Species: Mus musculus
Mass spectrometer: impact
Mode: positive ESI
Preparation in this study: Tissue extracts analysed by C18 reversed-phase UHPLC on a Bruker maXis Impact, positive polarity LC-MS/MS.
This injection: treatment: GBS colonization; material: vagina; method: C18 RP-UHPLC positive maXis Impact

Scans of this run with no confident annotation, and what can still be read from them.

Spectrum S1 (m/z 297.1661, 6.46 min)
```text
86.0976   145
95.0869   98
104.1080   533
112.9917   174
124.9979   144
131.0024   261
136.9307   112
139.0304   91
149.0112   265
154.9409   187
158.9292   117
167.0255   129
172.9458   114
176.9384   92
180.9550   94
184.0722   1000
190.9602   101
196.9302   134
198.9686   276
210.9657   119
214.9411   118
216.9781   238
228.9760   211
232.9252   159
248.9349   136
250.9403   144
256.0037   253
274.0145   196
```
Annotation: Not annotated.

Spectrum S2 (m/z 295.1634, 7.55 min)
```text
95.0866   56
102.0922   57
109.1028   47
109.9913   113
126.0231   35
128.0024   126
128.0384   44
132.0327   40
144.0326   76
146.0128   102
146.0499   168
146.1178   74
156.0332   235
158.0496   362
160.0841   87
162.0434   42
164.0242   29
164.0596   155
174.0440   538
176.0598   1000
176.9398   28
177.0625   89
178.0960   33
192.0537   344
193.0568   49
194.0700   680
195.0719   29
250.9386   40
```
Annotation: Not annotated.

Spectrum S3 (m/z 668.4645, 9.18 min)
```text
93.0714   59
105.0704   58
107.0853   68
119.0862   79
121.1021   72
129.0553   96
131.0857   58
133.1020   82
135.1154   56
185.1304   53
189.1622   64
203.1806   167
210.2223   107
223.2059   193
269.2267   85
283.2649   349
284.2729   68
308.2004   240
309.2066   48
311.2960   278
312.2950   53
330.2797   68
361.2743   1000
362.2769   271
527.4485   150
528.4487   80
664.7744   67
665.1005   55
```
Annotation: Likely formula C37H66NO7P ([M+H]+, ion C37H67NO7P+).
Fragment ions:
- m/z 105.0704 C8H9+
- m/z 107.0853 C8H11+
- m/z 119.0862 C9H11+
- m/z 121.1021 C9H13+
- m/z 129.0553 C6H9O3+
- m/z 131.0857 C10H11+
- m/z 133.1020 C10H13+
- m/z 203.1806 C15H23+
- m/z 210.2223 C14H28N+
- m/z 223.2059 C15H27O+
- m/z 269.2267 C20H29+
- m/z 283.2649 C18H35O2+
- m/z 311.2960 C20H39O2+
- m/z 330.2797 C22H36NO+
- m/z 361.2743 C23H37O3+
- m/z 527.4485 C35H59O3+
